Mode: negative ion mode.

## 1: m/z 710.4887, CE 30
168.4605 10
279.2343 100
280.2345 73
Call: Composition C40H70O8P-; not identified further. What was isolated is the M+1 isotope of that ion. It comes off at 9.2 min.

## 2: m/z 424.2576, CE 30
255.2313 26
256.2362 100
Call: Best ion formula, uncertain: C20H40O7P-. What was isolated is the M+1 isotope of that ion. It comes off at 9.0 min.

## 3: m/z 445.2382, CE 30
277.2166 100 C18H29O2- (loss of C4H9O5P)
294.7407 15
Call: Ion C22H38O7P-, likely [M-H]- of C22H39O7P; structure open. This scan alone may not settle the call. (p = 0.88). It comes off at 9.0 min.
Chance of each structure for C22H39O7P [M-H]-: CCC=CCC=CCC=CCCCCCCCC(=O)OCC(O)COP(=O)(O)OC (in silico) 0.11; CCC=CCC=CCC=CCCCCCCCC(=O)OC(CO)COP(=O)(O)OC (in silico) 0.04; none of these 0.85

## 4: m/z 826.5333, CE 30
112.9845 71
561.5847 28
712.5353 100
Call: Best ion formula, uncertain: C42H77NNaO13-. This ion alone may not settle the call. (p = 0.63). It comes off at 10.6 min.

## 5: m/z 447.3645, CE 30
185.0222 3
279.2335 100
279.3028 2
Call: Likely multiply charged ion. This ion alone may not settle the call. (p = 0.90) The spectrum may be mixed. It comes off at 8.0 min.

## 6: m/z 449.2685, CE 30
281.2477 100 C18H33O2- (loss of C4H9O5P)
325.2841 8
Call: Ion C22H42O7P-, likely [M-H]- of C22H43O7P; structure open. This scan alone may not settle the call. (p = 0.93). It comes off at 9.8 min.
Chance of each structure for C22H43O7P [M-H]-: CCCCCCCCC=CCCCCCCCC(=O)OCC(O)COP(=O)(O)OC 0.43; CCCCCCCCC=CCCCCCCCC(=O)OC(CO)COP(=O)(O)OC 0.15; (2-methoxy-3-phosphonooxypropyl) (Z)-octadec-9-enoate, CCCCCCCCC=CCCCCCCCC(=O)OCC(COP(=O)(O)O)OC 0.04; none of these 0.38

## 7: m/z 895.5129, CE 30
255.2327 29 C16H31O2-
281.2475 43 C18H33O2-
423.2516 100 C20H40O7P-
449.2691 77 C29H37O4-
895.5095 69 precursor
Call: Ion C44H81O14P2-, likely [2M-H]- of C22H41O7P; structure open. This ion alone may not settle the call. (p = 0.76). It comes off at 8.6 min.

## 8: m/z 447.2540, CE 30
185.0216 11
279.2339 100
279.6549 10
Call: Composition C22H40O7P-; not identified further. It comes off at 9.9 min.

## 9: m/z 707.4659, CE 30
277.2175 96 C18H29O2-
279.2335 100 C18H31O2-
Call: Ion C40H68O8P-, likely [M-H]- of C40H69O8P; structure open. (p = 0.99). It comes off at 10.9 min.
Chance of each structure for C40H69O8P [M-H]-: CCCCCC=CCC=CCC=CCCCCC(=O)OCC(COP(=O)(O)OC)OC(=O)CCCCCCCC=CCC=CCCCCC (in silico) 0.16; none of these 0.84

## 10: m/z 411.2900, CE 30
117.0356 24
118.0403 16
145.0299 67 C9H5O2-
304.7908 10
411.2915 100 precursor
Call: Ion C27H39O3-, likely [M-H]- of C27H40O3; structure open. This scan alone may not settle the call. (p = 0.80). It comes off at 8.9 min.
Chance of each structure for C27H40O3 [M-H]-: CC(C)CCCC(C)C1CCC2C(OC(=O)C=Cc3cccc(O)c3)CCCC12C 0.13; CC(C)CCCC(C)C1CCC2C(OC(=O)C=Cc3ccc(O)cc3)CCCC12C 0.06; CC(C)CCCC(C)C1CCC2C(OC(=O)C=Cc3ccccc3O)CCCC12C 0.05; none of these 0.76

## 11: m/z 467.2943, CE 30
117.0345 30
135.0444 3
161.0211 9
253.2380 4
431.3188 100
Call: Composition C27H44ClO4-; not identified further. This ion alone may not settle the call. It comes off at 9.0 min.

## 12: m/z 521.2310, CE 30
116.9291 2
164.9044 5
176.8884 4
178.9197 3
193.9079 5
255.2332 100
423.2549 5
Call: Formula candidates: C27H38O8P-, score 0.16. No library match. It comes off at 8.4 min.

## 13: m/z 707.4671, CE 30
277.2180 100 C18H29O2-
279.2345 46
319.5152 4
Call: Ion C40H68O8P-, likely [M-H]- of C40H69O8P; structure open. Class: Glycerophospholipids. (p = 0.98). It comes off at 8.8 min.
Chance of each structure for C40H69O8P [M-H]-: CCCCCC=CCC=CCC=CCCCCC(=O)OCC(COP(=O)(O)OC)OC(=O)CCCCCCCC=CCC=CCCCCC (in silico) 0.16; none of these 0.84

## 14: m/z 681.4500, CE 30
150.6149 12
277.2166 100 C18H29O2-
445.2347 55 C22H38O7P-
Call: CCC=CCC=CCC=CCCCCCCCC(=O)OC(COC(=O)CCCCCCCC=CCCCCCC)COP(=O)(O)OC or a close isomer (C38H67O8P, [M-H]-). Class: Glycerophospholipids. (p = 1.00). It comes off at 9.9 min.
Chance of each structure for C38H67O8P [M-H]-: CCC=CCC=CCC=CCCCCCCCC(=O)OC(COC(=O)CCCCCCCC=CCCCCCC)COP(=O)(O)OC 0.13; CCC=CCC=CCC=CCCCCCCCC(=O)OCC(COP(=O)(O)OC)OC(=O)CCCCCCCC=CCCCCCC (in silico) 0.06; CCC=CCC=CCC=CCCCCCCCC(=O)OC(COC(=O)CCCCCCCC=CCCCCC)COP(=O)(O)OCC 0.03; none of these 0.78

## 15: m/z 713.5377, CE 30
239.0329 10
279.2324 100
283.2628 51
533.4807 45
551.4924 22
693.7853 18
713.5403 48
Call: Best ion formula, uncertain: C44H73O7-. This scan alone may not settle the call. It comes off at 10.3 min.

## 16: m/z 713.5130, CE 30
279.2325 100 C18H31O2-
283.2643 38 C18H35O2-
Call: [M-H]- of PA 37:2, C40H75O8P. (p = 0.98). It comes off at 10.7 min.

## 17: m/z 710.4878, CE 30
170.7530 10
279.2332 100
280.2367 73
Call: Probably PA 37:4, C40H71O8P, as [M-H]-. What was isolated is the M+1 isotope of that ion. (p = 0.75). It comes off at 9.8 min.

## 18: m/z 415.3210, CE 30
118.0414 34 C8H6O-•
145.0297 15 C9H5O2-
381.7072 8
415.3218 100 precursor
Call: Ion C27H43O3-, likely [M-H]- of C27H44O3; structure open. This scan alone may not settle the call. (p = 0.81). It comes off at 10.5 min.
Chance of each structure for C27H44O3 [M-H]-: Octadecyl cis-p-coumarate, CCCCCCCCCCCCCCCCCCOC(=O)C=Cc1ccc(O)cc1 0.41; none of these 0.59

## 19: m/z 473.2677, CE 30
152.9974 7
305.2488 100 C20H33O2- (loss of C2H10NaO5P)
Call: Best ion formula, uncertain: C22H43NaO7P-. This ion alone may not settle the call. (p = 0.56). It comes off at 8.6 min.

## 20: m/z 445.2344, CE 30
277.2174 100 C18H29O2- (loss of C2H10NaO5P)
338.8655 15
Call: Tentatively CCCCCCCCCCCCCCCC(=O)OCC(O)COP(=O)(O)OC or a related isomer (C20H41O7P, [M+Na-2H]-). This ion alone may not settle the call. (p = 0.51). It comes off at 9.7 min.

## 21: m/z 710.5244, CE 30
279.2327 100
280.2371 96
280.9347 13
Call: Best ion formula, uncertain: C40H72NO9-. This ion alone may not settle the call. Much of the strong signal is not assigned to this ion. The spectrum may be mixed. It comes off at 9.5 min.

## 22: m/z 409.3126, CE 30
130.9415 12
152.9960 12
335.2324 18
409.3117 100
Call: Best ion formula, uncertain: C28H41O2-. This scan alone may not settle the call. It comes off at 10.4 min.

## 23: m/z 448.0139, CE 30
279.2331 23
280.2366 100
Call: Likely multiply charged ion. This ion alone may not settle the call. (p = 0.90) The spectrum may be mixed. It comes off at 7.9 min.

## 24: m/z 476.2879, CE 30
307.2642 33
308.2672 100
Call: Best ion formula, uncertain: C24H44O7P-. What was isolated is the M+1 isotope of that ion. It comes off at 9.4 min.

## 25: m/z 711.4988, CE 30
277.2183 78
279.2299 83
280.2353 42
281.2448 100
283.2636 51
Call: Composition C40H72O8P-; not identified further. This scan alone may not settle the call. Much of the strong signal is not assigned to this ion. It comes off at 9.8 min.

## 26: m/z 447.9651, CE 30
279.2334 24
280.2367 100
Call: Likely multiply charged ion. This ion alone may not settle the call. (p = 0.90) The spectrum may be mixed. It comes off at 8.0 min.

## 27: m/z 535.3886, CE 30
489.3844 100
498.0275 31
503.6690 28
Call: Best ion formula, uncertain: C28H55O9-. This scan alone may not settle the call. It comes off at 8.9 min.

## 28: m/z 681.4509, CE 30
277.2191 97
445.2347 100 C22H38O7P-
Call: CCC=CCC=CCC=CCCCCCCCC(=O)OC(COC(=O)CCCCCCCC=CCCCCCC)COP(=O)(O)OC or a close isomer (C38H67O8P, [M-H]-). (p = 1.00). It comes off at 9.7 min.
Chance of each structure for C38H67O8P [M-H]-: CCC=CCC=CCC=CCCCCCCCC(=O)OC(COC(=O)CCCCCCCC=CCCCCCC)COP(=O)(O)OC 0.13; CCC=CCC=CCC=CCCCCCCCC(=O)OCC(COP(=O)(O)OC)OC(=O)CCCCCCCC=CCCCCCC (in silico) 0.06; CCC=CCC=CCC=CCCCCCCCC(=O)OC(COC(=O)CCCCCCCC=CCCCCC)COP(=O)(O)OCC 0.03; none of these 0.78

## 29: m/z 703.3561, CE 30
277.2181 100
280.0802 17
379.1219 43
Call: Best ion formula, uncertain: C34H55O15-. It comes off at 10.1 min.

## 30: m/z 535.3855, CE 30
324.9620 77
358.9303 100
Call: Best ion formula, uncertain: C28H55O9-. This scan alone may not settle the call. Much of the strong signal is not assigned to this ion. It comes off at 8.9 min.

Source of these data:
Organism: Ipomoea batatas
Mass spectrometer: Shimadzu LCMS-9030
Preparation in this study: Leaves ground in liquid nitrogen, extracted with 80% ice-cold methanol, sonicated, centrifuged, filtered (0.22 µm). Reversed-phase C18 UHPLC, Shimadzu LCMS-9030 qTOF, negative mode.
Strain: Bellevue
Material: leaves
Extract: 80% methanol
Method: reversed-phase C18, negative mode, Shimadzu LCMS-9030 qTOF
Run details: chromatography: Reversed phase; Shim pack Velox C18 (100 x 2.1 mm, 2.7 um)
Study: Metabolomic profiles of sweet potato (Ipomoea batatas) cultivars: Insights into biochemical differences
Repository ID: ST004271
